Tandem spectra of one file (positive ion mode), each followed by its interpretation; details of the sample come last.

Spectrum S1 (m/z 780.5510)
57.071 [0.039]
59.050 [0.037]
67.055 [0.032]
71.086 [0.032]
81.070 [0.064] C6H9+
83.086 [0.042] C6H11+
86.097 [0.457] C5H12N+
95.086 [0.073] C7H11+
104.107 [0.032]
109.101 [0.039]
146.982 [1.000] C2H5NaO4P+
184.073 [0.288]
313.274 [0.103]
575.503 [0.154] C35H68NaO4+
576.506 [0.035]
597.485 [0.623] C37H66NaO4+ (C5H14NO4P lost)
598.489 [0.102]
721.477 [0.034]
Identity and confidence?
Ion C42H80NNaO8P+, likely [M+Na]+ of C42H80NO8P; structure open. Class: Glycerophospholipids. Eluted at 67.5 min.

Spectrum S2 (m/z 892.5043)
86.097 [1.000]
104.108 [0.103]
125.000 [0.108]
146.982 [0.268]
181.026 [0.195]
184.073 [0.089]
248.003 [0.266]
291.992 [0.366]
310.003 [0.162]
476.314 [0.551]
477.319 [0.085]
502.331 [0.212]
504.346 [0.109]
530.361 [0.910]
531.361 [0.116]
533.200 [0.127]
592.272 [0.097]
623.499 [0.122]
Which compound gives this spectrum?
By mass alone: 104.108 C5H14NO+, 86.097 C5H12N+. Eluted at 67.5 min.

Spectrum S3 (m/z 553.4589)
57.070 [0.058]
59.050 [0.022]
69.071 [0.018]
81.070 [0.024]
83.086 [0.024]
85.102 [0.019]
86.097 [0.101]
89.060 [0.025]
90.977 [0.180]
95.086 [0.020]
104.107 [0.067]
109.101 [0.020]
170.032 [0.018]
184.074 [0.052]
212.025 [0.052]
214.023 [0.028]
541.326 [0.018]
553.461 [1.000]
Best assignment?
By mass alone: 109.101 C8H13+, 104.107 C5H14NO+, 95.086 C7H11+, 89.060 C4H9O2+, 86.097 C5H12N+, 83.086 C6H11+, 81.070 C6H9+, 69.071 C5H9+, 59.050 C3H7O+, 57.070 C4H9+. Commonly read as 104.107 (choline), though other structures fit. Eluted at 67.6 min.

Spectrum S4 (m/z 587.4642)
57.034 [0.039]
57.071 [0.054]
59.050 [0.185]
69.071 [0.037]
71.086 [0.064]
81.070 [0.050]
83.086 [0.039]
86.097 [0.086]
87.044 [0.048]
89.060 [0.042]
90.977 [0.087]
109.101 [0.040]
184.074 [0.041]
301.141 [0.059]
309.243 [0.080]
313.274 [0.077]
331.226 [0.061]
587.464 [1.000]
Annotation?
By mass alone: 109.101 C8H13+, 89.060 C4H9O2+, 87.044 C4H7O2+, 86.097 C5H12N+, 83.086 C6H11+, 81.070 C6H9+, 71.086 C5H11+, 69.071 C5H9+, 57.071 C4H9+. Commonly read as 89.060 (polyethylene glycol unit), though other structures fit. Eluted at 67.6 min.

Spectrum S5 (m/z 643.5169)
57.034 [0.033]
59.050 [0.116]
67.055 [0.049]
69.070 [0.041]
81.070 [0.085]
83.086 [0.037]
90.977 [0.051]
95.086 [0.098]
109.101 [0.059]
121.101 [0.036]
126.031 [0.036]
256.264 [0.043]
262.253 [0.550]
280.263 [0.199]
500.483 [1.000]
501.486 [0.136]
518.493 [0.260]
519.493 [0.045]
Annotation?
Ion formula C36H72N2O5P+; adduct and structure open. Eluted at 67.6 min.

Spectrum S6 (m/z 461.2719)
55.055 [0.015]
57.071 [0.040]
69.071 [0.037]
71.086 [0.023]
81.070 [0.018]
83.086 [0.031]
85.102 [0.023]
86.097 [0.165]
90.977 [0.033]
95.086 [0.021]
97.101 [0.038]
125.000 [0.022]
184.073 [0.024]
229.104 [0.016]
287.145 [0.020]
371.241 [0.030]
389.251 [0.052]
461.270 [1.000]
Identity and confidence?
By mass alone: 97.101 C7H13+, 95.086 C7H11+, 86.097 C5H12N+, 85.102 C6H13+, 83.086 C6H11+, 81.070 C6H9+, 69.071 C5H9+, 55.055 C4H7+. Eluted at 67.6 min.

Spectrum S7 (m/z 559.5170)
57.034 [0.013] C3H5O+
57.071 [0.017] C4H9+
59.050 [0.060] C3H7O+
71.086 [0.019] C5H11+
85.102 [0.013] C6H13+
86.097 [0.015] C5H12N+
90.977 [0.006]
95.086 [0.006] C7H11+
104.107 [0.006] C5H14NO+
117.091 [0.017] C6H13O2+
362.783 [0.005]
439.339 [0.005]
559.517 [1.000] precursor
What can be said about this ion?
Tentatively N-[2-(hexadecanoylamino)ethyl]hexadecanamide, CCCCCCCCCCCCCCCC(=O)NCCNC(=O)CCCCCCCCCCCCCCC or a related isomer (C34H68N2O2, [M+Na]+). Class: Fatty Acyls. Another ion of the same compound would help confirm this. Eluted at 67.7 min.

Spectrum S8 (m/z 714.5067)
57.071 [0.309] C4H9+
59.050 [0.236] C3H7O+
67.055 [0.159] C5H7+
71.086 [0.227] C5H11+
81.070 [0.287] C6H9+
83.086 [0.160] C6H11+
85.102 [0.141] C6H13+
93.070 [0.200] C7H9+
95.086 [0.405] C7H11+
107.086 [0.154] C8H11+
109.102 [0.133] C8H13+
120.966 [0.185]
121.101 [0.132] C9H13+
164.008 [0.230]
177.164 [0.131] C13H21+
184.074 [0.150] C5H15NO4P+
313.273 [1.000]
573.487 [0.436]
What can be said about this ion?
Ion formula C39H73NO8P+; adduct and structure open. Class: Glycerophospholipids. Eluted at 67.7 min.

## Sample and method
Sample origin: Bathymodiolus brooksi
Instrument: Q Exactive
Preparation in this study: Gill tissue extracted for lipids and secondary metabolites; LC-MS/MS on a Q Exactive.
Material: gill tissue
Data set: Bathymodiolus comp
MassIVE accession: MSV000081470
